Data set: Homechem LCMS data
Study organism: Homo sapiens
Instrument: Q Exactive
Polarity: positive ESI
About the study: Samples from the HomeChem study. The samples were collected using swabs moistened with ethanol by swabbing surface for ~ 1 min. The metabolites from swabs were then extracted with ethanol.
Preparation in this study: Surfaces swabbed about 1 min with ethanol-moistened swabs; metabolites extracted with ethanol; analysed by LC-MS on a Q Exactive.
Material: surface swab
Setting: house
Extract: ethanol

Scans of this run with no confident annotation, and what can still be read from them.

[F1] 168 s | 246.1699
81.070 9 C6H9+
87.044 20 C4H7O2+
87.072 3
93.070 7 C7H9+
95.085 32 C7H11+
97.065 5 C6H9O+
98.060 5
105.070 5 C8H9+
120.081 8
121.065 12 C8H9O+
123.080 15
124.112 4
125.060 45 C7H9O2+
133.101 5 C10H13+
147.117 8 C11H15+ (loss of CH9NO4)
165.127 26 C11H17O+ (loss of CH7NO3)
175.111 11 C12H15O+ (loss of H9NO3)
183.138 15 C11H19O2+ (loss of CH5NO2)
186.149 8 C10H20NO2+ (loss of C2H4O2)
187.133 11 C10H19O3+ (loss of C2H5NO)
193.122 72 C12H17O2+ (loss of 2 H2O + NH3)
211.133 100 C12H19O3+ (loss of H2O + NH3)
213.081 4
243.059 4
246.170 6 precursor
What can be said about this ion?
Likely formula C12H20O4 ([M+NH4]+, ion C12H24NO4+).

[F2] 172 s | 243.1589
79.054 9 C6H7+
81.070 46 C6H9+
83.049 10 C5H7O+
87.008 15 C3H3O3+
91.054 7 C7H7+
93.069 11 C7H9+
95.049 13 C6H7O+
95.085 73 C7H11+
99.044 17 C5H7O2+
101.060 30 C5H9O2+
105.070 16 C8H9+
107.085 14 C8H11+
109.065 15 C7H9O+
119.085 14 C9H11+
123.080 92
125.096 10
129.054 17 C6H9O3+
133.065 6 C9H9O+
133.101 16 C10H13+
135.080 7
137.096 10 C9H13O+
141.090 13 C8H13O2+
143.107 6 C8H15O2+
147.080 20 C10H11O+ (loss of C3H12O3)
149.096 7 C10H13O+ (loss of C3H10O3)
151.075 36
151.111 16 C10H15O+ (loss of C3H8O3)
155.070 8 C8H11O3+ (loss of C5H12O)
161.096 33 C11H13O+ (loss of C2H10O3)
165.091 12 C10H13O2+ (loss of C3H10O2)
169.086 8 C9H13O3+ (loss of C4H10O)
179.106 45 C11H15O2+ (loss of C2H8O2)
183.102 28 C10H15O3+ (loss of C3H8O)
189.091 16
207.101 100
225.111 13
What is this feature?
Likely formula C13H22O4 ([M+H]+, ion C13H23O4+).

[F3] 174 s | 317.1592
79.054 19 C6H7+
81.034 15 C5H5O+
81.070 35 C6H9+
85.065 10 C5H9O+
91.054 48 C7H7+
93.070 24 C7H9+
95.049 38 C6H7O+
95.085 17 C7H11+
99.044 15 C5H7O2+
105.070 26 C8H9+
107.049 25 C7H7O+
107.085 21 C8H11+
109.028 10 C6H5O2+
109.101 44 C8H13+
117.070 13 C9H9+
119.085 36 C9H11+
121.101 13
133.101 100 C10H13+
135.080 13
137.060 16 C8H9O2+
137.096 17 C9H13O+
143.086 25 C11H11+
149.096 10 C10H13O+
151.076 10 C9H11O2+
151.112 44 C10H15O+
161.096 94 C11H13O+
171.080 16 C12H11O+
179.106 75 C11H15O2+
189.091 35 C12H13O2+
197.117 56 C11H17O3+
207.101 22 C12H15O3+
215.128 14 C11H19O4+
225.111 26 C12H17O4+ (loss of C3H8O3)
243.122 66 C12H19O5+ (loss of C3H6O2)
261.042 12
317.160 92 precursor
What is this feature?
Tentative composition C15H25O7+.

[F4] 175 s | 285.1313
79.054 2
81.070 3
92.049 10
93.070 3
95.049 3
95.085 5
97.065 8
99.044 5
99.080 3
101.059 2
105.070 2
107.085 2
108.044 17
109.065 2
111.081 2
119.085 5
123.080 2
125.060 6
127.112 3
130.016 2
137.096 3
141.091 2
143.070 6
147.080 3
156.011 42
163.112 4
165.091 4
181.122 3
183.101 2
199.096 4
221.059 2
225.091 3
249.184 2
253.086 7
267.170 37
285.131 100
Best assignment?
Tentative composition C14H21O6+. Another ion of the same compound would help confirm this.

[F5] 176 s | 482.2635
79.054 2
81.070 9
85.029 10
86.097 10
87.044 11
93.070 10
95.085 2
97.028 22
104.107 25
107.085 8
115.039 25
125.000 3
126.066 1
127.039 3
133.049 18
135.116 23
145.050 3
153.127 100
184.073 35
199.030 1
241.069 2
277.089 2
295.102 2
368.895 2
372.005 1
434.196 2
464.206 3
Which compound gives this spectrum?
Tentative formulas, best first: C27H36N3O5+, score 0.12; C25H41NO6P+, score 0.11. By mass alone: 135.116 C10H15+, 115.039 C5H7O3+, 107.085 C8H11+, 104.107 C5H14NO+, 93.070 C7H9+, 87.044 C4H7O2+, 86.097 C5H12N+, 85.029 C4H5O2+, 81.070 C6H9+. Often a marker: 104.107 (choline); isomers are possible.

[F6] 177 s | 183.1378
79.054 5 C6H7+
81.070 23 C6H9+
83.049 5 C5H7O+
85.029 4
89.060 22
93.070 12 C7H9+ (loss of C4H10O2)
95.049 72 C6H7O+ (loss of C5H12O)
95.085 73 C7H11+ (loss of C4H8O2)
97.065 17 C6H9O+ (loss of C5H10O)
99.044 28 C5H7O2+ (loss of C6H12)
99.080 6 C6H11O+ (loss of C5H8O)
105.070 4
107.085 10 C8H11+ (loss of C3H8O2)
109.065 14 C7H9O+ (loss of C4H10O)
109.101 8 C8H13+ (loss of C3H6O2)
111.081 4 C7H11O+ (loss of C4H8O)
119.085 11 C9H11+ (loss of C2H8O2)
121.101 10
123.044 49
123.080 30
123.117 100 C9H15+ (loss of C2H4O2)
125.060 20 C7H9O2+ (loss of C4H10)
125.096 28
127.075 8 C7H11O2+ (loss of C4H8)
137.060 6
137.096 20 C9H13O+ (loss of C2H6O)
140.047 14
141.091 4 C8H13O2+ (loss of C3H6)
141.127 38 C9H17O+ (loss of C2H2O)
147.080 7
155.070 15
155.106 7 C9H15O2+ (loss of C2H4)
165.054 7
165.091 26
165.127 11 C11H17O+ (loss of H2O)
183.137 16 precursor
What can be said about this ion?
Likely formula C11H18O2 ([M+H]+, ion C11H19O2+).
Candidates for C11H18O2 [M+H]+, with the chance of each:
  6-(3-hexenyl)tetrahydro-2H-pyran-2-one, CCC=CCCC1CCCC(=O)O1, p=0.11
  not listed, p=0.89

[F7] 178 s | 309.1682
81.070 6 C6H9+
83.049 5 C5H7O+
85.065 4 C5H9O+
93.070 8 C7H9+
95.049 6 C6H7O+
95.085 6 C7H11+
97.065 8 C6H9O+
99.044 14 C5H7O2+
105.070 4 C8H9+
107.085 8 C8H11+
109.065 13 C7H9O+
109.101 5 C8H13+
111.080 7 C7H11O+
119.085 7 C9H11+
121.064 7 C8H9O+
121.101 8
123.080 12
125.060 6 C7H9O2+
125.096 9
127.112 5 C8H15O+
133.101 5 C10H13+
135.080 7
137.096 7 C9H13O+
145.101 7 C11H13+
149.096 13 C10H13O+
153.091 5 C9H13O2+
163.111 8 C11H15O+
165.091 7 C10H13O2+
167.106 14 C10H15O2+
181.122 4 C11H17O2+
205.122 7 C13H17O2+
227.142 4
273.148 6
291.158 14 C15H24NaO4+ (loss of H2O)
291.195 7
309.167 100 precursor
Annotation?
Tentative composition C15H26NaO5+.

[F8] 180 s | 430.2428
81.070 11 C6H9+
84.081 9 C5H10N+ tetrahydropyridinium (piperidine type)
95.049 1
95.086 3
99.044 10 C5H7O2+
102.091 11 C5H12NO+
115.039 14 C5H7O3+ from *C(=O)CCC(=O)OC
123.117 27 C9H15+
159.065 36 C7H11O4+ from *CCOC(=O)CCC(=O)OC
176.092 2
216.123 100 C10H18NO4+
242.139 5 C12H20NO4+
298.202 1
430.244 27 precursor
Which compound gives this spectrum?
Likely COC(=O)CCC(=O)OCCN1C(C)(C)CC(OC(=O)CCC(=O)OC)CC1(C)C (C21H35NO8, [M+H]+). Class: Carboxylic acids and derivatives.
Candidates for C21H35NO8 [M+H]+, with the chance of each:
  COC(=O)CCC(=O)OCCN1C(C)(C)CC(OC(=O)CCC(=O)OC)CC1(C)C, p=0.78
  not listed, p=0.22

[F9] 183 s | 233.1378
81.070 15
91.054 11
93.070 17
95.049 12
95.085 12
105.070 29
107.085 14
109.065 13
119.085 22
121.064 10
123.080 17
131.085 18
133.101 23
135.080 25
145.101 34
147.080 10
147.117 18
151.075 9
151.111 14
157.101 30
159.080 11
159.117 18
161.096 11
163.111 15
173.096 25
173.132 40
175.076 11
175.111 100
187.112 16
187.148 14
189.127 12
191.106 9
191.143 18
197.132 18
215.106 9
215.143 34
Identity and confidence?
Ion formula C11H21O5+; adduct and structure open. Another ion of the same compound would help confirm this.

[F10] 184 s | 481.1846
122.036 3
137.060 100 C8H9O2+
151.039 1
161.060 3
167.070 2
205.065 1
221.060 3
222.067 1
225.091 2
237.091 3
249.091 2
253.085 2
259.096 2
265.085 13 C17H13O3+
267.101 3
271.097 1
277.085 3
283.096 2
285.112 11 C17H17O4+
297.112 12 C18H17O4+
309.113 2
361.144 1
389.138 1
401.137 2
421.164 4
433.163 3
Best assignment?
Tentative composition C27H29O8+.

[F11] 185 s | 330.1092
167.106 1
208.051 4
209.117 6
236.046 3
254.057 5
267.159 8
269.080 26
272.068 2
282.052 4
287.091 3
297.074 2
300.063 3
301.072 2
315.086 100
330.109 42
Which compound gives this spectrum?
Reads as metal adduct ion.

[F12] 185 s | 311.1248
93.070 3
95.049 5 C6H7O+
99.044 5 C5H7O2+
107.085 3
109.065 4
123.080 3
125.059 3
125.096 5
135.080 3
137.096 3
149.096 4 C10H13O+
153.102 5
166.123 4
191.085 5 C15H11+
199.075 9 C13H11O2+
205.170 4
208.169 9
209.096 9 C15H13O+
211.075 36 C14H11O2+
219.080 18 C16H11O+ (loss of C3H8O3)
223.075 4
225.091 11 C15H13O2+ (loss of C4H6O2)
231.081 3
233.096 3
237.091 100 C16H13O2+ (loss of C3H6O2)
241.086 6 C15H13O3+ (loss of C4H6O)
247.112 3
249.091 8 C17H13O2+ (loss of C2H6O2)
250.190 3
251.106 8 C17H15O2+ (loss of C2H4O2)
257.095 4
265.120 4 C18H17O2+ (loss of CH2O2)
267.218 5
275.106 12 C19H15O2+ (loss of 2 H2O)
293.117 8 C19H17O3+ (loss of H2O)
311.126 9 precursor
What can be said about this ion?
Likely formula C19H18O4 ([M+H]+, ion C19H19O4+).
Candidates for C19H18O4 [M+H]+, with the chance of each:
  O=C1CCc2ccc(O)c(c2)-c2cc(ccc2O)CCC2OC12, p=0.09
  O=C1C=CC(O)Cc2ccc(O)c(c2)-c2cc(ccc2O)CC1, p=0.07
  O=C1C=CCCc2ccc(O)c(c2)-c2cc(ccc2O)CC1O, p=0.05
  O=C1Cc2ccc(O)c(c2)-c2cc(ccc2O)CCCC2OC12, p=0.05
  not listed, p=0.74

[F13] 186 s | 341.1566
81.070 3 C6H9+
93.070 4 C7H9+
95.049 5 C6H7O+
95.085 4 C7H11+
97.065 4 C6H9O+
99.044 6 C5H7O2+
105.070 2 C8H9+
107.085 3 C8H11+
109.065 4 C7H9O+
111.044 2 C6H7O2+
111.080 4 C7H11O+
119.085 3 C9H11+
121.064 2 C8H9O+
123.044 2 C7H7O2+
123.080 4
125.060 3 C7H9O2+
125.096 5
133.101 2 C10H13+
135.080 3
137.059 3 C8H9O2+
137.096 3 C9H13O+
141.091 2 C8H13O2+
147.080 2 C10H11O+
147.117 2 C11H15+
149.096 3 C10H13O+
151.075 2 C9H11O2+
153.091 3 C9H13O2+
161.096 3 C11H13O+
165.091 3 C10H13O2+
205.122 2 C13H17O2+
221.117 2 C13H17O3+
267.156 13 C13H24NaO4+ (loss of C2H2O3)
305.174 3
323.148 2 C15H24NaO6+ (loss of H2O)
323.180 5
341.156 100 precursor
Identity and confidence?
Likely formula C15H26O7 ([M+Na]+, ion C15H26NaO7+). Another ion of the same compound would help confirm this.

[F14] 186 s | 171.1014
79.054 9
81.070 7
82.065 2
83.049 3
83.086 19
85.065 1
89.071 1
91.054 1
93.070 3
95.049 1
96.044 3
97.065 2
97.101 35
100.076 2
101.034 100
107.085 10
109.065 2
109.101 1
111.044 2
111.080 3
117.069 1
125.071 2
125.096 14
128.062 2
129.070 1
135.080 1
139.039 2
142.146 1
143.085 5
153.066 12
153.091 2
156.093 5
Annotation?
Ion formula C9H15O3+; adduct and structure open.

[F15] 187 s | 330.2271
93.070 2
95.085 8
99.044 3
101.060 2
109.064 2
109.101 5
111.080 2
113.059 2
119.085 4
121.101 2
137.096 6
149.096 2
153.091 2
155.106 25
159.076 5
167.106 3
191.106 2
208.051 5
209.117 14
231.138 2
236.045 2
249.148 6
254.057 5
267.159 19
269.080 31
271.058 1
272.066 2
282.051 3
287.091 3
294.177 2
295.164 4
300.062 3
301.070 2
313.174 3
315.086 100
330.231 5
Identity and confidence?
Tentative composition C17H32NO5+. A better scan would help confirm this. Much of the strong signal is not assigned to this ion.
